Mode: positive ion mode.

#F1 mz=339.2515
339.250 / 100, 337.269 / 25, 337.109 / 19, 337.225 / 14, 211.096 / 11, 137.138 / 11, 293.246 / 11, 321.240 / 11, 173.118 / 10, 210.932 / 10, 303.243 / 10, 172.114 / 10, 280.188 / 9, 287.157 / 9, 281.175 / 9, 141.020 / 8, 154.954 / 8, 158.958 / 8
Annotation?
Neutral losses: H2O to 321.240, CH2O2 to 293.246. tR 8.7 min.

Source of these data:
Organism or sample type: Lactobacillus fermentum
Acquired on: maXis
Material: biofilm extract
Study: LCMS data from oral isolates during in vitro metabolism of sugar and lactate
